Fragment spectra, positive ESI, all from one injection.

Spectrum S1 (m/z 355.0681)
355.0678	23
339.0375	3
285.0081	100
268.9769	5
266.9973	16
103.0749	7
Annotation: Likely siloxane background ion. Retention 68 s.

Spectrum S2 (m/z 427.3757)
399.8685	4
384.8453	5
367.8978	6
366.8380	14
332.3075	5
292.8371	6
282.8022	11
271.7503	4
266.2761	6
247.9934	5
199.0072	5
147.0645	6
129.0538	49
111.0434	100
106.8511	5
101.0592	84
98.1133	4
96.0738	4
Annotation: Tentative formulas, best first: C26H51O4+ (score 0.49, explains 46%). By mass alone: 147.0645 C6H11O4+, 129.0538 C6H9O3+, 111.0434 C6H7O2+, 101.0592 C5H9O2+. Retention 22 s.

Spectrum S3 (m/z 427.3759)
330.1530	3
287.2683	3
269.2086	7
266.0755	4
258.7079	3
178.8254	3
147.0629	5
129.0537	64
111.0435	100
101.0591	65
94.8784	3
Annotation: Likely formula C26H50O4 ([M+H]+, ion C26H51O4+). Class: Fatty Acyls. Retention 150 s.
Peak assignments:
- m/z 101.0591 C5H9O2+
- m/z 111.0435 C6H7O2+
- m/z 129.0537 C6H9O3+
- m/z 269.2086 C16H29O3+
Structure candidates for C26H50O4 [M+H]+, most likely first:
- bis(8-methylnonyl) hexanedioate, CC(C)CCCCCCCOC(=O)CCCCC(=O)OCCCCCCCC(C)C, p=21%
- didecyl hexanedioate, CCCCCCCCCCOC(=O)CCCCC(=O)OCCCCCCCCCC, p=8%
- bis(5-methyl-2-propan-2-ylhexyl) hexanedioate, CC(C)CCC(COC(=O)CCCCC(=O)OCC(CCC(C)C)C(C)C)C(C)C, p=3%
- not listed, p=68%

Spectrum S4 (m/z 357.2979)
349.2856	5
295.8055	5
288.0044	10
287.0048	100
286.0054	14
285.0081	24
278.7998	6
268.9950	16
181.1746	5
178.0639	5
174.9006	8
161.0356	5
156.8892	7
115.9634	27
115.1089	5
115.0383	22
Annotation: Likely formula C21H40O4 ([M+H]+, ion C21H41O4+). Retention 104 s.

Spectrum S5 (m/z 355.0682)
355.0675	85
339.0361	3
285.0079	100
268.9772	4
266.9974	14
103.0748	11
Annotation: Likely siloxane background ion. Retention 140 s.

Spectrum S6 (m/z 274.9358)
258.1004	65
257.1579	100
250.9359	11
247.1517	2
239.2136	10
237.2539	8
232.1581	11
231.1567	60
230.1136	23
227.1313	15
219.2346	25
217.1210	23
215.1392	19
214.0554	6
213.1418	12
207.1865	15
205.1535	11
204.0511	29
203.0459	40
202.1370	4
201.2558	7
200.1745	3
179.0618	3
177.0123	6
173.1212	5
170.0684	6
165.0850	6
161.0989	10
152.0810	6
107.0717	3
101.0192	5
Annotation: Likely inorganic or metal-containing ion. A better scan would help confirm this. Retention 31 s.

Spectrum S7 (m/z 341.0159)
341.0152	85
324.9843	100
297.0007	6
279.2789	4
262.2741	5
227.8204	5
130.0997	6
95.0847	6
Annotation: Tentative formulas, best first: C10H15O9P2+ (score 0.12, explains 52%). By mass alone: 95.0847 C7H11+. Retention 50 s.

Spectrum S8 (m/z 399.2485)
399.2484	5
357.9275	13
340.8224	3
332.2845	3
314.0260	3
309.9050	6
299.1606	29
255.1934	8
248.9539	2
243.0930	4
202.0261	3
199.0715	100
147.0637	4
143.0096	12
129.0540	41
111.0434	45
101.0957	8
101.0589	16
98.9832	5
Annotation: [M+H]+ of C18H39O7P; probably Tri(butoxyethyl)phosphate, CCCCOCCOP(=O)(OCCOCCCC)OCCOCCCC or a near isomer. Class: Organic phosphoric acids and derivatives. Retention 48 s.
Peak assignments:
- m/z 98.9832 H4O4P+
- m/z 101.0589 C5H9O2+
- m/z 101.0957 C6H13O+
- m/z 111.0434 C6H7O2+
- m/z 129.0540 C6H9O3+
- m/z 143.0096 C2H8O5P+
- m/z 147.0637 C6H11O4+
- m/z 199.0715 C6H16O5P+
- m/z 255.1934 C15H27O3+
- m/z 299.1606 C12H28O6P+
- m/z 399.2484 precursor
Structure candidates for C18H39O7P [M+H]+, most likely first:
- Tri(butoxyethyl)phosphate, CCCCOCCOP(=O)(OCCOCCCC)OCCOCCCC, p=43%
- not listed, p=57%

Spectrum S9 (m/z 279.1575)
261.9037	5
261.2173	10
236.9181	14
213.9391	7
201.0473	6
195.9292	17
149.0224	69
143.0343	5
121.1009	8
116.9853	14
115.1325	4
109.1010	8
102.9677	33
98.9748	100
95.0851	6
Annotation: By mass alone: 121.1009 C9H13+, 109.1010 C8H13+, 95.0851 C7H11+. Retention 21 s.

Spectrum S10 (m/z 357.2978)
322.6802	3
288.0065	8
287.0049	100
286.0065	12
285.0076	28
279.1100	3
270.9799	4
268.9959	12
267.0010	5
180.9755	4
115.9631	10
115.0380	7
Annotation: Likely formula C21H40O4 ([M+H]+, ion C21H41O4+). Some main peaks are unassigned, so the spectrum may be mixed. Retention 40 s.

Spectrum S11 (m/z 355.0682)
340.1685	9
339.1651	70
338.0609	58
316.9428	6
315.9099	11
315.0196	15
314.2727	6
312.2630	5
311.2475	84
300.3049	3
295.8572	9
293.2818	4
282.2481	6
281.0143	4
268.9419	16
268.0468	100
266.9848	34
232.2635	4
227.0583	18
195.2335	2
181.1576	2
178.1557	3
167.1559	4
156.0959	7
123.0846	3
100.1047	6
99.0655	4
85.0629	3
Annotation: Likely siloxane background ion. A better scan would help confirm this. Retention 135 s.

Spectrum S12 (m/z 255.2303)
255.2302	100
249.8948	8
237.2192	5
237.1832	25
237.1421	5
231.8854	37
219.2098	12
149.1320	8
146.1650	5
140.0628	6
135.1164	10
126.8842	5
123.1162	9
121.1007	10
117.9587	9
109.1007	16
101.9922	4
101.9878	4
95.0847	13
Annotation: The ion is C16H31O2+. A better scan would help confirm this. Retention 60 s.

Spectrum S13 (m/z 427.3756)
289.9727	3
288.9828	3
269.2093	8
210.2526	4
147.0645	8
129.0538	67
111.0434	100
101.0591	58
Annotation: Likely formula C26H50O4 ([M+H]+, ion C26H51O4+). Class: Fatty Acyls. Retention 85 s.
Peak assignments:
- m/z 101.0591 C5H9O2+
- m/z 111.0434 C6H7O2+
- m/z 129.0538 C6H9O3+
- m/z 147.0645 C6H11O4+
- m/z 269.2093 C16H29O3+
Structure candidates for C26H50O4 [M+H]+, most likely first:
- bis(8-methylnonyl) hexanedioate, CC(C)CCCCCCCOC(=O)CCCCC(=O)OCCCCCCCC(C)C, p=21%
- didecyl hexanedioate, CCCCCCCCCCOC(=O)CCCCC(=O)OCCCCCCCCCC, p=8%
- bis(5-methyl-2-propan-2-ylhexyl) hexanedioate, CC(C)CCC(COC(=O)CCCCC(=O)OCC(CCC(C)C)C(C)C)C(C)C, p=3%
- not listed, p=68%

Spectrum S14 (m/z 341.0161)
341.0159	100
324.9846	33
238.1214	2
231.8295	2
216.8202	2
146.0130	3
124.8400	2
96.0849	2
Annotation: Likely inorganic or metal-containing ion. Retention 112 s.

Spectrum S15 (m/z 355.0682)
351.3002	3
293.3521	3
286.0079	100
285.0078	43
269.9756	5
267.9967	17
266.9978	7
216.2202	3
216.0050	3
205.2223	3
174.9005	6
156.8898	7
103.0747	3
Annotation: Likely siloxane background ion. A better scan would help confirm this. Retention 134 s.

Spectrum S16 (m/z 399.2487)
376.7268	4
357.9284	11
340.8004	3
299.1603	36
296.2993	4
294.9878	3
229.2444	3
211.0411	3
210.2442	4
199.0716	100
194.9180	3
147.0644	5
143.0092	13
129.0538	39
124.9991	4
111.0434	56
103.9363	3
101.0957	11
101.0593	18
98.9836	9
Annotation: [M+H]+ of C18H39O7P; probably Tri(butoxyethyl)phosphate, CCCCOCCOP(=O)(OCCOCCCC)OCCOCCCC or a near isomer. Class: Organic phosphoric acids and derivatives. Retention 113 s.
Peak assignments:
- m/z 98.9836 H4O4P+
- m/z 101.0593 C5H9O2+
- m/z 101.0957 C6H13O+
- m/z 111.0434 C6H7O2+
- m/z 129.0538 C6H9O3+
- m/z 143.0092 C2H8O5P+
- m/z 147.0644 C6H11O4+
- m/z 199.0716 C6H16O5P+
- m/z 299.1603 C12H28O6P+
Structure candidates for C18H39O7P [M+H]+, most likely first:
- Tri(butoxyethyl)phosphate, CCCCOCCOP(=O)(OCCOCCCC)OCCOCCCC, p=43%
- not listed, p=57%

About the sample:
Species: Mus musculus
MS platform: LTQ Orbitrap Velos Pro
Study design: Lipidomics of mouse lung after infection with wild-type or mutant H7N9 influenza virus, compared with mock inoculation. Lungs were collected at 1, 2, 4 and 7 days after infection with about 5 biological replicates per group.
Run details: time: 7 days; material: lung; method: lipidomics LC-MS/MS positive mode, LTQ Orbitrap Velos Pro
Study: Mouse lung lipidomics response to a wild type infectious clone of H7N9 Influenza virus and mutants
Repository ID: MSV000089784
